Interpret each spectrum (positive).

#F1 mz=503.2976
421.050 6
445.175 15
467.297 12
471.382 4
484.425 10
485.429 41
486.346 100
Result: Best ion formula, uncertain: C24H43N2O9+. This ion alone may not settle the call. Some main peaks are unassigned, so the spectrum may be mixed. Elutes at 214 s.

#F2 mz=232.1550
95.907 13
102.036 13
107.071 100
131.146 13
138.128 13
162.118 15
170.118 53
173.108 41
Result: Composition C11H22NO4+; not identified further. This scan alone may not settle the call. Estimated probability 0.94. Elutes at 184 s.
Peaks:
  m/z 170.118 C9H16NO2+ (loss of C2H6O2)
  m/z 138.128 C9H16N+ (loss of C2H6O4)
  m/z 107.071 C4H11O3+ (loss of C7H11NO)

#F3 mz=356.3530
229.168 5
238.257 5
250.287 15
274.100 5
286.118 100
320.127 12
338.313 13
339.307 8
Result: Composition C22H46NO2+; not identified further. Some main peaks are unassigned, so the spectrum may be mixed. Elutes at 198 s.

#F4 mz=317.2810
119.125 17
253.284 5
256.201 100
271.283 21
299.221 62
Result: Composition C17H37N2O3+; not identified further. This scan alone may not settle the call. Elutes at 201 s.

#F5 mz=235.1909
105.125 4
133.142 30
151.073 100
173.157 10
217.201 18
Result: Best ion formula, uncertain: C12H27O4+. This scan alone may not settle the call. Some main peaks are unassigned, so the spectrum may be mixed. Elutes at 229 s.

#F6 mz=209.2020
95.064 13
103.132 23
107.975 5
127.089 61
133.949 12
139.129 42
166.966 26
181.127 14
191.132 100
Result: Best ion formula, uncertain: C13H25N2+. This scan alone may not settle the call. Some main peaks are unassigned, so the spectrum may be mixed. Elutes at 200 s.

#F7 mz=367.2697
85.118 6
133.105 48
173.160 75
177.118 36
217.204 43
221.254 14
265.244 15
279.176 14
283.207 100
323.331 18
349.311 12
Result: Composition C18H39O7+; not identified further. This scan alone may not settle the call. Some main peaks are unassigned, so the spectrum may be mixed. Elutes at 217 s.

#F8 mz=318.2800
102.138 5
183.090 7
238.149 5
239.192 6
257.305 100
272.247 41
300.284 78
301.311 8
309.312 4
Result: Best ion formula, uncertain: C21H36NO+. Some main peaks are unassigned, so the spectrum may be mixed. Elutes at 201 s.

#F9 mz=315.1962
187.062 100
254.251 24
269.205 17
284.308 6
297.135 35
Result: Best ion formula, uncertain: C20H27O3+. This scan alone may not settle the call. Some main peaks are unassigned, so the spectrum may be mixed. Elutes at 217 s.

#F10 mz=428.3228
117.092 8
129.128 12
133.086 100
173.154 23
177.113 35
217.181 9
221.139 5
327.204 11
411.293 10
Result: [M+NH4]+ of C20H42O8; best candidate, uncertain: CCCCCCOCCOCCOCCOCCOCCOCCOCCO. Estimated probability 0.51. Elutes at 210 s.
Peaks:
  m/z 221.139 C10H21O5+
  m/z 217.181 C12H25O3+
  m/z 177.113 C8H17O4+
  m/z 173.154 C10H21O2+
  m/z 133.086 C6H13O3+
  m/z 129.128 C8H17O+
  m/z 117.092 C6H13O2+
Possible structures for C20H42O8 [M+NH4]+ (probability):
  CCCCCCOCCOCCOCCOCCOCCOCCOCCO: 0.51
  CCC(C)CCOCCOCCOCCOCCOCCOCCOCCO: 0.10
  CC(C)(C)CCOCCOCCOCCOCCOCCOCCOCCO: 0.06
  CCCC(C)COCCOCCOCCOCCOCCOCCOCCO: 0.03
  other: 0.30

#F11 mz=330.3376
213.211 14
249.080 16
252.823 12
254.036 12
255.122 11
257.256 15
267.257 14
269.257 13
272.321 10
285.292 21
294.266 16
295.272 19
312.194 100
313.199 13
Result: Best ion formula, uncertain: C20H44NO2+. Some main peaks are unassigned, so the spectrum may be mixed. Elutes at 236 s.

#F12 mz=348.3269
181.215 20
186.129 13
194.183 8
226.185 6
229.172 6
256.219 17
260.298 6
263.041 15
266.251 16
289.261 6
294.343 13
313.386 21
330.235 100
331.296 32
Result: Best ion formula, uncertain: C23H42NO+. Some main peaks are unassigned, so the spectrum may be mixed. Elutes at 232 s.

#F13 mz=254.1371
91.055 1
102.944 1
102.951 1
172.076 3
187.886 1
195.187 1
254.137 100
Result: Best ion formula, uncertain: C11H21NNaO4+. This ion alone may not settle the call. Elutes at 184 s.

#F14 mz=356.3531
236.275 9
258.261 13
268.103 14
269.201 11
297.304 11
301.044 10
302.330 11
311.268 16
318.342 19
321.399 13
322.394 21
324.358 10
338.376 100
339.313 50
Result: Best ion formula, uncertain: C22H46NO2+. Some main peaks are unassigned, so the spectrum may be mixed. Elutes at 241 s.

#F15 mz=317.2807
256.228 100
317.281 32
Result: Best ion formula, uncertain: C17H37N2O3+. Estimated probability 0.60. Elutes at 238 s.
Peaks:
  m/z 317.281 C17H37N2O3+ (precursor)
  m/z 256.228 C15H30NO2+ (loss of C2H7NO)

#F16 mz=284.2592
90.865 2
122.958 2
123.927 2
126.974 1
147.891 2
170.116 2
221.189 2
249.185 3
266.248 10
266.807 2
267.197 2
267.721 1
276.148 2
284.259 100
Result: Composition C17H34NO2+; not identified further. Elutes at 198 s.

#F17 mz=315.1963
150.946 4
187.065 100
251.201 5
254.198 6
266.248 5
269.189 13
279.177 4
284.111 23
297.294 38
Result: Composition C20H27O3+; not identified further. This scan alone may not settle the call. Some main peaks are unassigned, so the spectrum may be mixed. Elutes at 238 s.

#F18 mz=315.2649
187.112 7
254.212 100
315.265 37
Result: Candidate ion formulas, none certain: C17H35N2O3+ (score 0.13, explains 34%). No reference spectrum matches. Elutes at 190 s.

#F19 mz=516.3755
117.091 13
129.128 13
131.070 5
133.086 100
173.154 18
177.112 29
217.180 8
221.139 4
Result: [M+NH4]+ of C24H50O10; best candidate, uncertain: CCCCCCOCCOCCOCCOCCOCCOCCOCCOCCOCCO. Estimated probability 0.61. Elutes at 207 s.
Peaks:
  m/z 221.139 C10H21O5+
  m/z 217.180 C12H25O3+
  m/z 177.112 C8H17O4+
  m/z 173.154 C10H21O2+
  m/z 133.086 C6H13O3+
  m/z 131.070 C6H11O3+
  m/z 129.128 C8H17O+
  m/z 117.091 C6H13O2+
Possible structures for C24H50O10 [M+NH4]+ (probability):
  CCCCCCOCCOCCOCCOCCOCCOCCOCCOCCOCCO: 0.61
  CCC(C)CCOCCOCCOCCOCCOCCOCCOCCOCCOCCO (in silico): 0.03
  other: 0.36

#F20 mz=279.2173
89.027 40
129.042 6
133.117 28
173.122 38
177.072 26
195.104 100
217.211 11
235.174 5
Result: Composition C14H31O5+; not identified further. This scan alone may not settle the call. Some main peaks are unassigned, so the spectrum may be mixed. Elutes at 221 s.

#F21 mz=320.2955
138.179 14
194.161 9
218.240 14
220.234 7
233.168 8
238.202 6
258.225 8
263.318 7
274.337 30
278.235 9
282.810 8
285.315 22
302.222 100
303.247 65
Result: Best ion formula, uncertain: C21H38NO+. This scan alone may not settle the call. Some main peaks are unassigned, so the spectrum may be mixed. Elutes at 195 s.

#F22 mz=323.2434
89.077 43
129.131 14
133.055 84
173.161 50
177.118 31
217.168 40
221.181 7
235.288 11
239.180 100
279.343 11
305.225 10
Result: Composition C16H35O6+; not identified further. This scan alone may not settle the call. Some main peaks are unassigned, so the spectrum may be mixed. Elutes at 219 s.

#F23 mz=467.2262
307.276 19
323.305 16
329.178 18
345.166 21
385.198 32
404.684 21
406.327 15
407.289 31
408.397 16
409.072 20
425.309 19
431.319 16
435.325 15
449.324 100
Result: Best ion formula, uncertain: C22H36NaO9+. This ion alone may not settle the call. Some main peaks are unassigned, so the spectrum may be mixed. Elutes at 216 s.

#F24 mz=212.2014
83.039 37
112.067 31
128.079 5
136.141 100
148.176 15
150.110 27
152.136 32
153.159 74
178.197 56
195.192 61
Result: Best ion formula, uncertain: C13H26NO+. Some main peaks are unassigned, so the spectrum may be mixed. Elutes at 228 s.

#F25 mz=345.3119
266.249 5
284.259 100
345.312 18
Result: Best ion formula, uncertain: C19H41N2O3+. Estimated probability 0.54. Elutes at 221 s.
Peaks:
  m/z 345.312 C19H41N2O3+ (precursor)
  m/z 284.259 C17H34NO2+ (loss of C2H7NO)
  m/z 266.249 C17H32NO+ (loss of C2H9NO2)
Possible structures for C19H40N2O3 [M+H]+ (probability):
  C[N+](C)([O-])CCCNC(=O)CCCCCCCCCCCCCO (in silico): 0.13
  other: 0.87

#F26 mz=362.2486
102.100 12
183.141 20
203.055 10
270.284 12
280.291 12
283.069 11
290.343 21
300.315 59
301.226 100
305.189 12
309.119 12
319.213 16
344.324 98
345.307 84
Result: Best ion formula, uncertain: C25H32NO+. This scan alone may not settle the call. Some main peaks are unassigned, so the spectrum may be mixed. Elutes at 183 s.

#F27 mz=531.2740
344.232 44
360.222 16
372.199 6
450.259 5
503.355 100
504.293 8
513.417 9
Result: Composition C30H31N10+; not identified further. This scan alone may not settle the call. Some main peaks are unassigned, so the spectrum may be mixed. Elutes at 197 s.

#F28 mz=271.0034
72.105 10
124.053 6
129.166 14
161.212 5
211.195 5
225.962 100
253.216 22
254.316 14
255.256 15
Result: Reads as inorganic or metal-containing ion. This scan alone may not settle the call. Estimated probability 0.78. Elutes at 231 s.

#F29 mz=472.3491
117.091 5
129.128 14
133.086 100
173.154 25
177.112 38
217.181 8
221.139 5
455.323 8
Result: [M+NH4]+ of C22H46O9; best candidate, uncertain: CCCCCCOCCOCCOCCOCCOCCOCCOCCOCCO. Class: Organooxygen compounds. Estimated probability 0.64. Elutes at 208 s.
Peaks:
  m/z 455.323 C22H47O9+ (loss of NH3)
  m/z 221.139 C10H21O5+
  m/z 217.181 C12H25O3+
  m/z 177.112 C8H17O4+
  m/z 173.154 C10H21O2+
  m/z 133.086 C6H13O3+
  m/z 129.128 C8H17O+
  m/z 117.091 C6H13O2+
Possible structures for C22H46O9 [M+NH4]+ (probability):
  CCCCCCOCCOCCOCCOCCOCCOCCOCCOCCO: 0.64
  CCC(C)CCOCCOCCOCCOCCOCCOCCOCCOCCO: 0.08
  other: 0.28

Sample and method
Species: Homo sapiens
MS platform: LTQ Orbitrap Velos
Treatment: viral protein N plasmid
Time: 48 h
Material: cells
Strain: HEK293T
Study: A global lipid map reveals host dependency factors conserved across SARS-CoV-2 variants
